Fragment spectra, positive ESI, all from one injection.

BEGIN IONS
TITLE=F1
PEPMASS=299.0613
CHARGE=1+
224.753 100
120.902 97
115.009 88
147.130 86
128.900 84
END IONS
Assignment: Ion formula probably C12H16N2O3PS+. RT 56.0 min.

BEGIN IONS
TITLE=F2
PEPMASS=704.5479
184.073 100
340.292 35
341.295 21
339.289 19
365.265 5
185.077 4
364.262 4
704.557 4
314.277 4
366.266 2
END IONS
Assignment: Ion formula probably C39H77NO7P+. The selected precursor is its M+2 isotope peak. (p = 0.52). RT 58.8 min.

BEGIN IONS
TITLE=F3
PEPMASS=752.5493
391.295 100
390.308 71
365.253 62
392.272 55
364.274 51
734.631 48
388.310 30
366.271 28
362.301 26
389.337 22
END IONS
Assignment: Composition C43H77NO7P+; not identified further. The selected precursor is its M+2 isotope peak. RT 56.5 min.

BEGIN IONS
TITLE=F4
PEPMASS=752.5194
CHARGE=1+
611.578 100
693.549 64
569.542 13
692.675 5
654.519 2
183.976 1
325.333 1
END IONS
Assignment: Ion formula probably C40H76NNaO8P+. Another ion of the same compound would help confirm this. Much of the strong signal is not assigned to this ion. RT 53.2 min.

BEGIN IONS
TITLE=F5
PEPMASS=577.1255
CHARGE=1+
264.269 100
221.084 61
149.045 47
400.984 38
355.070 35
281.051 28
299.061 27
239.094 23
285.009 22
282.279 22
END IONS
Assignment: No annotation. RT 59.1 min.

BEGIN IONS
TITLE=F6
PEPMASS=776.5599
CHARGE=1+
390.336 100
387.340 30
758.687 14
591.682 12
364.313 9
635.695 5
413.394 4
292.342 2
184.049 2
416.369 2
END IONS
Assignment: Composition C45H79NO7P+; not identified further. Likely class: Glycerophospholipids. This scan alone may not settle the call. (p = 0.97). RT 57.8 min.
Assigned peaks: 390.336: C25H44NO2+

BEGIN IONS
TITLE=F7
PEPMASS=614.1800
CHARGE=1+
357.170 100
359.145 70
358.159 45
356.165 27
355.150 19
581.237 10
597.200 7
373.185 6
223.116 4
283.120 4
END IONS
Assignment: Candidate ion formulas, none certain: C29H32N3O10S+ (83% of fragment height). RT 59.1 min.

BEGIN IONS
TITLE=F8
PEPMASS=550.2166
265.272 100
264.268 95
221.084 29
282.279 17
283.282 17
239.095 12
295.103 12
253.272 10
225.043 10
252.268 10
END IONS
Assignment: Not annotated. RT 59.4 min.

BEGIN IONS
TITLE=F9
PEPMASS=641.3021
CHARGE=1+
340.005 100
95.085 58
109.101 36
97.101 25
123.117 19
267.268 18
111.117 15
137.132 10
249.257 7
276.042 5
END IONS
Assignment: Small ions: 137.132 C10H17+, 123.117 C9H15+, 111.117 C8H15+, 109.101 C8H13+, 97.101 C7H13+, 95.085 C7H11+. RT 53.4 min.

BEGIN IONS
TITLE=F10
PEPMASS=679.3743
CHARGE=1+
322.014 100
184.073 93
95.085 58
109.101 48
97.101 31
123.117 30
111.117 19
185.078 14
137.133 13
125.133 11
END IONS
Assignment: Small ions: 137.133 C10H17+, 125.133 C9H17+, 123.117 C9H15+, 111.117 C8H15+, 109.101 C8H13+, 97.101 C7H13+, 95.085 C7H11+. RT 56.0 min.

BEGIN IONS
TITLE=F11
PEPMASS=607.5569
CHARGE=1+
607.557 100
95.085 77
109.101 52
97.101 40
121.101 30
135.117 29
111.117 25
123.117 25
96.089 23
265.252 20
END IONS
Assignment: Candidate ion formulas, none certain: C41H71N2O+ (63% of fragment height). Small ions: 135.117 C10H15+, 123.117 C9H15+, 121.101 C9H13+, 111.117 C8H15+, 109.101 C8H13+, 97.101 C7H13+, 95.085 C7H11+. RT 52.8 min.

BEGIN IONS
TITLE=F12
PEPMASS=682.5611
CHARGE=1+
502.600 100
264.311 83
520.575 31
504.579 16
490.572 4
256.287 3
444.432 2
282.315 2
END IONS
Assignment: Likely inorganic or metal-containing ion. (p = 0.80). RT 52.9 min.

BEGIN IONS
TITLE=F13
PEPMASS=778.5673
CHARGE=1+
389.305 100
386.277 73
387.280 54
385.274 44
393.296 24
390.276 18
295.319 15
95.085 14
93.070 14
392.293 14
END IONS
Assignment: Small ions: 95.085 C7H11+, 93.070 C7H9+. RT 58.6 min.

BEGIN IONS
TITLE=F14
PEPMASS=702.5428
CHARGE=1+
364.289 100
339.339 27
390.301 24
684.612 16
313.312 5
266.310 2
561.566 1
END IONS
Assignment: Composition C39H77NO7P+; not identified further. Likely class: Glycerophospholipids. This scan alone may not settle the call. (p = 0.97). RT 58.6 min.

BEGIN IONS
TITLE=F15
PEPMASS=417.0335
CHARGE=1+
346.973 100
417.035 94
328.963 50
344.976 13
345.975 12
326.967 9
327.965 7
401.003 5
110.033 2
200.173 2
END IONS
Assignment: Likely inorganic or metal-containing ion. (p = 0.80). RT 56.0 min.

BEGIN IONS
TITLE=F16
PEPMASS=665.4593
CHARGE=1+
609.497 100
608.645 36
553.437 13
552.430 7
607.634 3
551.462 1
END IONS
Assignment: Ion formula probably C42H64O4P+. The selected precursor is its M+2 isotope peak. RT 59.2 min.

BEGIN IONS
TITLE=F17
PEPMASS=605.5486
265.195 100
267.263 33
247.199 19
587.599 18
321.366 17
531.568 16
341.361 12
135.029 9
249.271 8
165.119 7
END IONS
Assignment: Composition C39H73O4+; not identified further. This scan alone may not settle the call. RT 55.9 min.

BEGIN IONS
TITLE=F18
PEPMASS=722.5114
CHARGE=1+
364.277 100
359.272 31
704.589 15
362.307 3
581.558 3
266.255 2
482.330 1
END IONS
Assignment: Composition C41H73NO7P+; not identified further. Likely class: Glycerophospholipids. This scan alone may not settle the call. (p = 0.98). RT 54.2 min.

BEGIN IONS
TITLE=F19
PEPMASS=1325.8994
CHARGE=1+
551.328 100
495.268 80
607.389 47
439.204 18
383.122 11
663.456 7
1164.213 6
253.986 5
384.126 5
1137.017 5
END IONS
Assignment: Composition C84H127O8P2+; not identified further. Another ion of the same compound would help confirm this. Much of the strong signal is not assigned to this ion. RT 59.3 min.

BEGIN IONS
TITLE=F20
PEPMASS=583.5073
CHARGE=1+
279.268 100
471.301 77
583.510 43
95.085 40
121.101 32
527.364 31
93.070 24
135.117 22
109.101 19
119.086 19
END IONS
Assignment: Ion formula probably C39H67O3+. (p = 0.51). RT 56.3 min.
Assigned peaks: 93.070: C7H9+; 95.085: C7H11+; 109.101: C8H13+; 119.086: C9H11+; 121.101: C9H13+; 135.117: C10H15+; 279.268: C19H35O+; 583.510: C39H67O3+ (precursor)

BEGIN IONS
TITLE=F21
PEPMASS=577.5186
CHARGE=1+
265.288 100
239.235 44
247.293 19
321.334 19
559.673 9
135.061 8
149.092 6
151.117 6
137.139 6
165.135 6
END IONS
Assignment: Ion formula probably C37H69O4+. RT 57.0 min.

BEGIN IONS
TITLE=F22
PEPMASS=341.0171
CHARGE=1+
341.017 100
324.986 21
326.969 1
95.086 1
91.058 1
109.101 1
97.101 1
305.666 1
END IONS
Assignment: Candidate ion formulas, none certain: C14H14ClN2O2S2+ (81% of fragment height); C18H14BrO2+ (73% of fragment height); C10H13O11S+ (81% of fragment height). RT 56.1 min.

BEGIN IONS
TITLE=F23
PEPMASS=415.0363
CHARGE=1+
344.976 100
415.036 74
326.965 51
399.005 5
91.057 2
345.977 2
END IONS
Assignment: Likely inorganic or metal-containing ion. (p = 0.80). RT 55.9 min.

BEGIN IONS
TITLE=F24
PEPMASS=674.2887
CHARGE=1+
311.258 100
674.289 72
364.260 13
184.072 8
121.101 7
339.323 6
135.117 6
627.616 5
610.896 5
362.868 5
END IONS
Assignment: Small ions: 135.117 C10H15+, 121.101 C9H13+. RT 56.9 min.

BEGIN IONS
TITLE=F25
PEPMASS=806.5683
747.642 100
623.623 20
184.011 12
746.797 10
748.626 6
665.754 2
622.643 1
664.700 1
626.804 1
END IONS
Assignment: Ion formula probably C46H81NO8P+. Much of the strong signal is not assigned to this ion. RT 55.8 min.

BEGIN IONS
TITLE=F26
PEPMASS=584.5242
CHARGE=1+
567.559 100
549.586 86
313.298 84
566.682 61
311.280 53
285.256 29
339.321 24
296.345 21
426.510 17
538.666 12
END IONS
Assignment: Ion formula probably C35H70NO5+. Much of the strong signal is not assigned to this ion. RT 59.0 min.

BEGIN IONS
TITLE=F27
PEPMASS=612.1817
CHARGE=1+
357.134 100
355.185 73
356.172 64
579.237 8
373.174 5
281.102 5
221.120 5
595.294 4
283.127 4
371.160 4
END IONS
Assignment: Candidate ion formulas, none certain: C29H30N3O12+ (86% of fragment height). RT 59.0 min.

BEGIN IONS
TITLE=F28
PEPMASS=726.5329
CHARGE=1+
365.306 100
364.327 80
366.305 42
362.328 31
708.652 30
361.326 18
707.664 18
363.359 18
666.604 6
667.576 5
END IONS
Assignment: Ion formula probably C41H75NO7P+. The selected precursor is its M+2 isotope peak. RT 56.2 min.

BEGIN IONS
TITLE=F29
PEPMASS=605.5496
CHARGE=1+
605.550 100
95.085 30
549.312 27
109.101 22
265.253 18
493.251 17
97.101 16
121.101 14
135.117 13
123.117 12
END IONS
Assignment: Ion formula probably C39H73O4+. (p = 0.59). RT 53.7 min.
Assigned peaks: 95.085: C7H11+; 97.101: C7H13+; 109.101: C8H13+; 121.101: C9H13+; 123.117: C9H15+; 135.117: C10H15+; 265.253: C18H33O+; 605.550: C39H73O4+ (precursor)

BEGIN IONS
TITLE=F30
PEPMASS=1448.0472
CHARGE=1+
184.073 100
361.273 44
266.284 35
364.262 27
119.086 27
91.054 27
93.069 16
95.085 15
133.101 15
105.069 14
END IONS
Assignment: A weak lead: PE O-36:5, C41H74NO7P, [2M+H]+. Another ion of the same compound would help confirm this. (p = 0.50). RT 56.3 min.
Assigned peaks: 91.054: C7H7+; 93.069: C7H9+; 95.085: C7H11+; 105.069: C8H9+; 119.086: C9H11+; 133.101: C10H13+; 184.073: C5H15NO4P+; 266.284: C18H36N+; 361.273: C23H37O3+

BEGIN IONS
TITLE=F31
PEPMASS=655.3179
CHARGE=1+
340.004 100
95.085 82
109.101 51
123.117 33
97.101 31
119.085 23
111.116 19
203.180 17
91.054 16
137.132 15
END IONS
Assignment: Small ions: 137.132 C10H17+, 123.117 C9H15+, 119.085 C9H11+, 111.116 C8H15+, 109.101 C8H13+, 97.101 C7H13+, 95.085 C7H11+, 91.054 C7H7+. RT 55.4 min.

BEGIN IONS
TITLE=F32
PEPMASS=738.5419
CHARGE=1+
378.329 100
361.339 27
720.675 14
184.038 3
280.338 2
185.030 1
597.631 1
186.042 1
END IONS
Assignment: Composition C42H77NO7P+; not identified further. Likely class: Glycerophospholipids. This scan alone may not settle the call. (p = 0.98). RT 57.7 min.

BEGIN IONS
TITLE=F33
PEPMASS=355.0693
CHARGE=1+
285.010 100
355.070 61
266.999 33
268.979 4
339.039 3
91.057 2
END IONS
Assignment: Likely siloxane background ion. (p = 0.95). RT 59.1 min.

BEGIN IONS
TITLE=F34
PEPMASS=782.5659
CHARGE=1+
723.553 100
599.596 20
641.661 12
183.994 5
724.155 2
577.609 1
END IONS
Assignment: Likely the lipid PC 34:1 (C42H82NO8P, [M+Na]+). This scan alone may not settle the call. (p = 0.90). RT 58.6 min.
Assigned peaks: 599.596: C38H79O4+ (C4H3NNaO4P lost)

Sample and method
Source: Homo sapiens
Acquired on: LTQ Orbitrap Velos
Preparation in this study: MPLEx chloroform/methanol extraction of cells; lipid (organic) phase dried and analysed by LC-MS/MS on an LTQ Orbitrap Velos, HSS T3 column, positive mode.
Material: primary lung fibroblasts
Treatment: icMERS-CoV infection
Method: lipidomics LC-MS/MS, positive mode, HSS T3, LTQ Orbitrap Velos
Time: 24 h
Title: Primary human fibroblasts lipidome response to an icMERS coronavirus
